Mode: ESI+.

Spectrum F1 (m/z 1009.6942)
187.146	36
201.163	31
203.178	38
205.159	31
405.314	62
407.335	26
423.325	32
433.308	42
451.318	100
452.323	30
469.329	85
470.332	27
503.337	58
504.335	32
No annotation. RT 275 s.

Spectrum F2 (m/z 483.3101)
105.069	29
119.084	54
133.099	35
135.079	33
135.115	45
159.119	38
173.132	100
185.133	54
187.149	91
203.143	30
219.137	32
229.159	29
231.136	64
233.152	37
Ion formula probably C30H43O5+. This spectrum alone may not be enough to confirm it. (p = 0.64). RT 276 s.
Assigned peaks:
233.152: C15H21O2+
231.136: C15H19O2+
229.159: C16H21O+
219.137: C14H19O2+
203.143: C14H19O+
187.149: C14H19+
185.133: C14H17+
173.132: C13H17+
135.079: C9H11O+
119.084: C9H11+
105.069: C8H9+

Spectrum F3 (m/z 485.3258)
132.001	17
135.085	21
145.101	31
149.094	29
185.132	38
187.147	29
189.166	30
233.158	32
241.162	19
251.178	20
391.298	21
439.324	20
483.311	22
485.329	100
The ion is C30H45O5+. A better scan would help confirm this. RT 299 s.

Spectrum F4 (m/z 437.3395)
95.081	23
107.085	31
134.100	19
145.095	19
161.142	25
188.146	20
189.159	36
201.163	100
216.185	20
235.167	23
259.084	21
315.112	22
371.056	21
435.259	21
Ion formula probably C30H45O2+. Much of the strong signal is not assigned to this ion. RT 301 s.

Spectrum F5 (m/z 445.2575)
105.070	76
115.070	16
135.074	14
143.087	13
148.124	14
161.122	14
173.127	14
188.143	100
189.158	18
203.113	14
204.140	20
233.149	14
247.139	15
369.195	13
Fragments with one fitting formula: 105.070 C8H9+. RT 303 s.

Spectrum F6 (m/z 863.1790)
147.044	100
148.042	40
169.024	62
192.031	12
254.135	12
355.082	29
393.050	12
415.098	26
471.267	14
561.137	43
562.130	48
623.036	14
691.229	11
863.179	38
Ion formula probably C43H36NaO18+. Another ion of the same compound would help confirm this. (p = 0.71). RT 306 s.
Assigned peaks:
863.179: C43H36NaO18+ (precursor)
169.024: C9H6NaO2+
147.044: C9H7O2+

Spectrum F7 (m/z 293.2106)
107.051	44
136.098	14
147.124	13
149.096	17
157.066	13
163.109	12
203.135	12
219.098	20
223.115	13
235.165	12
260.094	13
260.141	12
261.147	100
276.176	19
Ion formula probably C18H29O3+. Much of the strong signal is not assigned to this ion. RT 309 s.

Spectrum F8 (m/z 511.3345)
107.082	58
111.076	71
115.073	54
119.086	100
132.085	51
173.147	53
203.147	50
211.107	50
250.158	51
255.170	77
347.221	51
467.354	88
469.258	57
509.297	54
Ion formula probably C30H48NaO5+. Another ion of the same compound would help confirm this. Much of the strong signal is not assigned to this ion. RT 311 s.

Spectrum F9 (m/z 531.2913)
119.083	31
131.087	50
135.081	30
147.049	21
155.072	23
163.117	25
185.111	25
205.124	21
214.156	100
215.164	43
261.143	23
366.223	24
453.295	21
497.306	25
Losses from the precursor: H2S to 497.306. Fragments with one fitting formula: 135.081 C9H11O+. RT 317 s.

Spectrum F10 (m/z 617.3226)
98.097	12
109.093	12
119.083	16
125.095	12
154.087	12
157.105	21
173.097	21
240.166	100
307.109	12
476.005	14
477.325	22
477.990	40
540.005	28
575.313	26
Losses from the precursor: C2H2O to 575.313. Fragments with one fitting formula: 154.087 C8H12NO2+, 98.097 C6H12N+. RT 327 s.

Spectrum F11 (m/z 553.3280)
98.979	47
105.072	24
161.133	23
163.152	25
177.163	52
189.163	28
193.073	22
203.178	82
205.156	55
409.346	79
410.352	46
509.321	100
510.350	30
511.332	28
Fragments with one fitting formula: 161.133 C12H17+. RT 327 s.

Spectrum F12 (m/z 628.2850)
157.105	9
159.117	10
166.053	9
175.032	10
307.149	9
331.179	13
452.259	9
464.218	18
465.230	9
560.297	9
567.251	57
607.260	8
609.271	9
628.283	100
Fragments with one fitting formula: 159.117 C12H15+. RT 333 s.

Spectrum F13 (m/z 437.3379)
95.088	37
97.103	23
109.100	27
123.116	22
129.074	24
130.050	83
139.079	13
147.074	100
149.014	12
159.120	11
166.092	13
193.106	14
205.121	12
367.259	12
Ion formula probably C25H45N2O4+. Much of the strong signal is not assigned to this ion. RT 335 s.

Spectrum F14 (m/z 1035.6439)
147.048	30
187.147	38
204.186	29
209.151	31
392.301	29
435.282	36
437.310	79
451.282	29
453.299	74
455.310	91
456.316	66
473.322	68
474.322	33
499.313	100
Ion formula probably C52H97N2O14P2+. Another ion of the same compound would help confirm this. (p = 0.57). RT 348 s.
Assigned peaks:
392.301: C20H42NO6+
209.151: C8H21N2O4+
187.147: C14H19+

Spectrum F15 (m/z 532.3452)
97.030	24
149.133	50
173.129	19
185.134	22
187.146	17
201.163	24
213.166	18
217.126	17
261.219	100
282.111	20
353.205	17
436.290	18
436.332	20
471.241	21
Fragments with one fitting formula: 149.133 C11H17+. RT 355 s.

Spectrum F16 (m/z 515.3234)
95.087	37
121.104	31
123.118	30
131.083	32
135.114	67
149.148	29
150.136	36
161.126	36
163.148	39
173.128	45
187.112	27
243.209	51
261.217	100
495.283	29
Fragments with one fitting formula: 163.148 C12H19+, 123.118 C9H15+. RT 355 s.

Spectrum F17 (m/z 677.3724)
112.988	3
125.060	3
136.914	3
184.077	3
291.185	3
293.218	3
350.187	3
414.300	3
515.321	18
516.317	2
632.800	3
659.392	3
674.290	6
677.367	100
Losses from the precursor: C6H10O5 to 515.321. RT 356 s.

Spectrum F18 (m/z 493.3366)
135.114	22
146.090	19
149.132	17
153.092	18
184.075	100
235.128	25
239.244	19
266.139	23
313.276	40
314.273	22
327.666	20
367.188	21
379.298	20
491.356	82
Losses from the precursor: C6H12O6 to 313.276. RT 356 s.

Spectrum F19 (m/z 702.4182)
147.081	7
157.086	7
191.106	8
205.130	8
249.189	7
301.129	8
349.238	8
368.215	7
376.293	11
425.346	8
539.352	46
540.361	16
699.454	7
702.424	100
No confident match or formula. RT 367 s.

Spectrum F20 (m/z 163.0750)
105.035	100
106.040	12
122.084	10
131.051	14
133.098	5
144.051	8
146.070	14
Likely Benzoylacetone, CC(=O)CC(=O)c1ccccc1 (C10H10O2, [M+H]+). A better scan would help confirm this. (p = 0.70). RT 379 s.
Candidates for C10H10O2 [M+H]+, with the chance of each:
Benzoylacetone, CC(=O)CC(=O)c1ccccc1: 0.70
not listed: 0.30
Assigned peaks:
105.035: C7H5O+ benzoyl

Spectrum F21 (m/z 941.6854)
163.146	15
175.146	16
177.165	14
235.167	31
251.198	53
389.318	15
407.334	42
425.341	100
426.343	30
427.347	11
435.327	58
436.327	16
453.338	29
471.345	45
Likely formula C30H46O4 ([2M+H]+, ion C60H93O8+). Another ion of the same compound would help confirm this. (p = 0.73). RT 383 s.
Assigned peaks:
471.345: C30H47O4+
453.338: C30H45O3+
435.327: C30H43O2+
425.341: C29H45O2+
389.318: C29H41+
235.167: C15H23O2+
177.165: C13H21+

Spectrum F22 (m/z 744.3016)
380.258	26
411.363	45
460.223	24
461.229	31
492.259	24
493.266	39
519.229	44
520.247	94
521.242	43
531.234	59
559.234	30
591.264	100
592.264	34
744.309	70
Ranked ion formulas (unconfirmed): C41H46NO12+ 0.26; C29H50N3O19+ 0.08. RT 389 s.

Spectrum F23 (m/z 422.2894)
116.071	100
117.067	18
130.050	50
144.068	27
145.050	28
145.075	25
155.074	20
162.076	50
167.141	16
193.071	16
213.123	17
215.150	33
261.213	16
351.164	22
Likely formula C24H39NO5 ([M+H]+, ion C24H40NO5+). RT 396 s.

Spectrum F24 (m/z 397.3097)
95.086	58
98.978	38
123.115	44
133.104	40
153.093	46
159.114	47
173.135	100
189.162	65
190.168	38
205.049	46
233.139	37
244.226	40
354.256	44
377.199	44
Fragments with one fitting formula: 95.086 C7H11+. RT 416 s.

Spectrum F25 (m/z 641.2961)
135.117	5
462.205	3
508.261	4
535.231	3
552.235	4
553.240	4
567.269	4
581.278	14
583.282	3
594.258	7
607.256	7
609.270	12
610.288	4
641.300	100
Losses from the precursor: CH4O to 609.270, C2H4O2 to 581.278. Fragments with one fitting formula: 135.117 C10H15+. RT 429 s.

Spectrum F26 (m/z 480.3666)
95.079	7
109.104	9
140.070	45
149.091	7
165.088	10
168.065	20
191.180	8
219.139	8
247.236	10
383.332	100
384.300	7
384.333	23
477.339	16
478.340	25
Ion formula probably C28H50NO5+. Another ion of the same compound would help confirm this. (p = 0.57). RT 445 s.
Assigned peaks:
383.332: C27H43O+ (loss of CH7NO4)
219.139: C14H19O2+
191.180: C14H23+
168.065: C8H10NO3+
140.070: C7H10NO2+

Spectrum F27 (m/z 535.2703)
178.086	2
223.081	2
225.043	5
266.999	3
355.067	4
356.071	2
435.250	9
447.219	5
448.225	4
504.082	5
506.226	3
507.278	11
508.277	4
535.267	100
Losses from the precursor: CO to 507.278. RT 466 s.

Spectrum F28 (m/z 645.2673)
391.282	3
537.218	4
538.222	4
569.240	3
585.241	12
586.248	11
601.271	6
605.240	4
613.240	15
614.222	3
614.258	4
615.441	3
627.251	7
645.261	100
Losses from the precursor: CH5N to 614.222, CH4O to 613.240. RT 480 s.

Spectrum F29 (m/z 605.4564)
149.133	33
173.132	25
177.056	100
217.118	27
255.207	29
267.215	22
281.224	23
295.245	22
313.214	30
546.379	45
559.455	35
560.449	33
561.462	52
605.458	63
Losses from the precursor: CH2O2 to 559.455. Fragments with one fitting formula: 149.133 C11H17+. RT 487 s.

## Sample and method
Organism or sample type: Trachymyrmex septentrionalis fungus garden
Mass spectrometer: maXis
Study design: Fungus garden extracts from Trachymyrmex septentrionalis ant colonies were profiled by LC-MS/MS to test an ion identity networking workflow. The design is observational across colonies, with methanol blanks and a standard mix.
Extract: dichloromethane-methanol 2:1
Method: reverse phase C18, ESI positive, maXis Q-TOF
Latitude and longitude as deposited: 39.87 N, 74.52 W
Material: fungus garden
Title: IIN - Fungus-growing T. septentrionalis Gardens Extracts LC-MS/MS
